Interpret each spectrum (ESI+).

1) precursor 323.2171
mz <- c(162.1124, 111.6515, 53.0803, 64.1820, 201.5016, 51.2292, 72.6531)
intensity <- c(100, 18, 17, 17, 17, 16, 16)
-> Ion formula C14H31N2O6+; adduct and structure open. A better scan would help confirm this. Some main peaks are unassigned, so the spectrum may be mixed. RT = 7.5 min Energy setting: 50.

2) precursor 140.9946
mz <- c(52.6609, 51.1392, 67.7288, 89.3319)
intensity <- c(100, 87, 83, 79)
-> Ion formula C4H6KO3+; adduct and structure open. Another ion of the same compound would help confirm this. Some main peaks are unassigned, so the spectrum may be mixed. RT = 7.5 min Energy setting: 50.

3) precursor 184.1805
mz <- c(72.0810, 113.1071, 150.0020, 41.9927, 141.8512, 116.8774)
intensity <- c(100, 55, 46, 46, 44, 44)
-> Ion formula C10H22N3+; adduct and structure open. Some main peaks are unassigned, so the spectrum may be mixed. The spectrum may be mixed. RT = 7.5 min Energy setting: 50.

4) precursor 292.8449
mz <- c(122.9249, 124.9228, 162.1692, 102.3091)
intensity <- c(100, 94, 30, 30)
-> Reads as inorganic or metal-containing ion. A better scan would help confirm this. Estimated probability 0.78. RT = 7.5 min Energy setting: 50.

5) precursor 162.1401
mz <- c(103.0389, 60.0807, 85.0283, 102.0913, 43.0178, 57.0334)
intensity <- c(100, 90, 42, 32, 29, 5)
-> No formula scored well. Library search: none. The spectrum may be mixed. RT = 7.5 min Energy setting: 50.

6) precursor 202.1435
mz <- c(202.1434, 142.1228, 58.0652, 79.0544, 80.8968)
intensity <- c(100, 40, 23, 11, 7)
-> C10H20NO3+; most likely C10H19NO3 as [M+H]+. No structure assigned. Likely class: Carboxylic acids and derivatives. Estimated probability 0.85. The spectrum may be mixed. RT = 7.5 min Energy setting: 50.
Assigned peaks: 202.1434 precursor; 142.1228 C8H16NO+; 79.0544 C6H7+; 58.0652 C3H8N+

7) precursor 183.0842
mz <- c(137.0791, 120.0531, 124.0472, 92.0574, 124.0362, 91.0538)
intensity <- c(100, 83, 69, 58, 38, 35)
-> Ion formula C9H12NO3+; adduct and structure open. What was isolated is the M+1 isotope of that ion. RT = 7.5 min Energy setting: 50.

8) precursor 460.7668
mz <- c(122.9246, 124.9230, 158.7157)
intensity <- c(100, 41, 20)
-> Reads as inorganic or metal-containing ion. Estimated probability 0.80. RT = 7.5 min Energy setting: 50.

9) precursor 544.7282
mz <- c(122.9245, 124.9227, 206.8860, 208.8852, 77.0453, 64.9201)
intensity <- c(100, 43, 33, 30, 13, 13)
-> Reads as inorganic or metal-containing ion. Estimated probability 0.80. RT = 7.5 min Energy setting: 50.

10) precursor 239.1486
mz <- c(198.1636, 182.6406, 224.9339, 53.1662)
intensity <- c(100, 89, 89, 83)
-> Ion formula C10H23O6+; adduct and structure open. A better scan would help confirm this. Some main peaks are unassigned, so the spectrum may be mixed. RT = 7.5 min Energy setting: 50.

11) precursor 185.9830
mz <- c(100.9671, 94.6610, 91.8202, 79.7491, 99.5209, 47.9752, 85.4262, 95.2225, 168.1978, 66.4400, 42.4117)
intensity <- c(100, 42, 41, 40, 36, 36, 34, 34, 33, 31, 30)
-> Reads as inorganic or metal-containing ion. A better scan would help confirm this. Estimated probability 0.78. RT = 7.5 min Energy setting: 50.

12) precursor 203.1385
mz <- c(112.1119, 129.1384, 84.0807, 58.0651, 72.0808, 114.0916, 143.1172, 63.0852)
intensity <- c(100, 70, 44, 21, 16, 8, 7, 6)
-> C9H19N2O3+; most likely C9H18N2O3 as [M+H]+. No structure assigned. Estimated probability 0.72. The spectrum may be mixed. RT = 7.5 min Energy setting: 50.
Assigned peaks: 143.1172 C7H15N2O+; 129.1384 C7H17N2+; 114.0916 C6H12NO+; 112.1119 C7H14N+; 84.0807 C5H10N+; 72.0808 C4H10N+; 58.0651 C3H8N+

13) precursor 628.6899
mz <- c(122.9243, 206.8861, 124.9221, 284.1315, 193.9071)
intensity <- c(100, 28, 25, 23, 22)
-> Reads as inorganic or metal-containing ion. Estimated probability 0.65. RT = 7.5 min Energy setting: 50.

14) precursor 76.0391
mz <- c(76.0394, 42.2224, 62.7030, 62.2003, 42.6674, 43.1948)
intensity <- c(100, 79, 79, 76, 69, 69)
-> Best ion formula, uncertain: C2H6NO2+. A better scan would help confirm this. Some main peaks are unassigned, so the spectrum may be mixed. RT = 7.5 min Energy setting: 50.

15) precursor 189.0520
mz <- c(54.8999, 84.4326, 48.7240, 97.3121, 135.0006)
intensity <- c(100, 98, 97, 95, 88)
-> Best ion formula, uncertain: C6H14KO4+. Another ion of the same compound would help confirm this. Some main peaks are unassigned, so the spectrum may be mixed. RT = 7.5 min Energy setting: 50.

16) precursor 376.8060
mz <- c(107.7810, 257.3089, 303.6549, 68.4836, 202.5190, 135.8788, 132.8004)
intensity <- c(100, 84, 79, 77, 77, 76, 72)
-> Reads as inorganic or metal-containing ion. A better scan would help confirm this. Estimated probability 0.78. RT = 7.5 min Energy setting: 50.

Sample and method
Organism or sample type: Homo sapiens (uninfected)
Instrument: Thermo Orbitrap Exploris 240
Sample metadata: time: 12 h; treatment: vehicle (DMSO); health: uninfected; material: red blood cells; chromatography: HILIC; Atlantis Premier BEH Z-HILIC (100 x 2.1mm, 1.7um)
Study: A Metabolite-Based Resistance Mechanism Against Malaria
